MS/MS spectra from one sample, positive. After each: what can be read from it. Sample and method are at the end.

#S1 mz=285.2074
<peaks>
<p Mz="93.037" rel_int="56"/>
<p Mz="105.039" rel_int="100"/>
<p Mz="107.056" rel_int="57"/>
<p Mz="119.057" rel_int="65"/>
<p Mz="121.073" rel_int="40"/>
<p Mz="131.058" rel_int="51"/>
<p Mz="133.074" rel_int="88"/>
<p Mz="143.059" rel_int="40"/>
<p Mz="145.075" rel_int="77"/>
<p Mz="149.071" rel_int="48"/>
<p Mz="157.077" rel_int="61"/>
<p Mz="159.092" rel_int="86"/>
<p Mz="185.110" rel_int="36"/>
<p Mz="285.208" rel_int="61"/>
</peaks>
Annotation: Unassigned. Retention 4.9 min.

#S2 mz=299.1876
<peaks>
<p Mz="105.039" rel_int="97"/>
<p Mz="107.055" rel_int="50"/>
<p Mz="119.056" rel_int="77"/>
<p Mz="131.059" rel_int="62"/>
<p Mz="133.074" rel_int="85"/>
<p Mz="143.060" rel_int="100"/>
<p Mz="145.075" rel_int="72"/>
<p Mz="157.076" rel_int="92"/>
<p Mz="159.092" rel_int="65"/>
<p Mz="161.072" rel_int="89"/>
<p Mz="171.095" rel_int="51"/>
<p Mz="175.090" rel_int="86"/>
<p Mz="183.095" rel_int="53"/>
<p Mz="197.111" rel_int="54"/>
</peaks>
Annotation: By mass alone: 157.076 C10H9N2+, 143.060 C9H7N2+. Retention 4.9 min.

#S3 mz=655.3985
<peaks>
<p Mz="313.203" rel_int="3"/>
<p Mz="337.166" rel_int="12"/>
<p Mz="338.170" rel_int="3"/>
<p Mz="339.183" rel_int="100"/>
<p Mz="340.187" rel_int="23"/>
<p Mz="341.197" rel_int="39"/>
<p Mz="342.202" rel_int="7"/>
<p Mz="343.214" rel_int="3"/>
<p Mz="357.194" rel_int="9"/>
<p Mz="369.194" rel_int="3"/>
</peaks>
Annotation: Ion formula probably C40H56NaO6+. Retention 4.9 min.

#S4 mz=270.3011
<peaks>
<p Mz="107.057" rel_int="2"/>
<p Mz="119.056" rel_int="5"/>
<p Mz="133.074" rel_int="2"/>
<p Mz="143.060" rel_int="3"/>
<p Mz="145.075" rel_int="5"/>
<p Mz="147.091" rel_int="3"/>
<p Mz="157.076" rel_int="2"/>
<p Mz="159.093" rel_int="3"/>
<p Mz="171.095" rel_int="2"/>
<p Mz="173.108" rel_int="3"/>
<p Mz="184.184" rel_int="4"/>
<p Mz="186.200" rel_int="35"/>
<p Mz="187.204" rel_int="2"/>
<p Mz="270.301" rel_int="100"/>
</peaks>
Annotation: No confident match or formula. Retention 4.9 min.

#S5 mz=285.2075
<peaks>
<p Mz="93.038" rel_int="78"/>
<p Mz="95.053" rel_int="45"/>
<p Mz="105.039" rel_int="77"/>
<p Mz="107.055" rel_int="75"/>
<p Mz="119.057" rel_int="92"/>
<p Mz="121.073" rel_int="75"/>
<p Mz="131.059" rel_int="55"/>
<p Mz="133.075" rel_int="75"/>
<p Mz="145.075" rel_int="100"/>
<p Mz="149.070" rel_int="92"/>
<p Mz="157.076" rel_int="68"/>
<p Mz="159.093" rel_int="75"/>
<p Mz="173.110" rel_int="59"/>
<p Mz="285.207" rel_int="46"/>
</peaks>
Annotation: By mass alone: 157.076 C10H9N2+. Retention 4.9 min.

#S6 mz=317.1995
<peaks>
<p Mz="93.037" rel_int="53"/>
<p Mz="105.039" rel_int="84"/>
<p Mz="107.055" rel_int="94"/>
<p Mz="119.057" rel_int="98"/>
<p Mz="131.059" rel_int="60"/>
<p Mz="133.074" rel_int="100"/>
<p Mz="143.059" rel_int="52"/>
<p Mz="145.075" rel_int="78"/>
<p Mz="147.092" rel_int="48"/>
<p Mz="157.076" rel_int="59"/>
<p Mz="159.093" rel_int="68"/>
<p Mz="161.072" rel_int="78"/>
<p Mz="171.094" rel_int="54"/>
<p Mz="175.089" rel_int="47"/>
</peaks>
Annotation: By mass alone: 157.076 C10H9N2+, 147.092 C9H11N2+. Retention 4.9 min.

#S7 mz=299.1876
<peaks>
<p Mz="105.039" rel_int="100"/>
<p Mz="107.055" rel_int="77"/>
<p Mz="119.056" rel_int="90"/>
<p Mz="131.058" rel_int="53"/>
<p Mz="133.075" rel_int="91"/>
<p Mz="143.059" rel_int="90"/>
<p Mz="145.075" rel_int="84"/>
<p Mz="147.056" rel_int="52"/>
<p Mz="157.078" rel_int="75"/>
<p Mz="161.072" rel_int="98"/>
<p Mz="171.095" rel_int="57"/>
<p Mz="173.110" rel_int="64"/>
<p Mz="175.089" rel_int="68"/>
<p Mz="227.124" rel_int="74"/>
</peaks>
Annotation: Unknown. Retention 4.9 min.

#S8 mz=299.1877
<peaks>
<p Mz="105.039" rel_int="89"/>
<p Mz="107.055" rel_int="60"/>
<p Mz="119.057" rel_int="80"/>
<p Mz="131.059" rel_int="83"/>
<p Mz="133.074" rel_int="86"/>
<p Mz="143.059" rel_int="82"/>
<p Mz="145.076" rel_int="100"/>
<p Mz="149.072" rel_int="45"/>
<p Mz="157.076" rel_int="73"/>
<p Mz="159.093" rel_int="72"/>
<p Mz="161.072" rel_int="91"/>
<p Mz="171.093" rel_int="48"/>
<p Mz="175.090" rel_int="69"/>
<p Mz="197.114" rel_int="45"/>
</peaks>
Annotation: By mass alone: 157.076 C10H9N2+, 145.076 C9H9N2+. Retention 4.9 min.

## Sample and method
Source: Sarcophyton trocheliophorum
Acquired on: maXis
Setting: Short Drop-Off
Material: soft coral crude extract
Extract: dichloromethane-methanol (1:1)
Method: C18 reverse phase, ESI positive, maXis
Latitude and longitude as deposited: 7.27 N, 134.53 E
Project: Sarcophyton coral samples from Palau
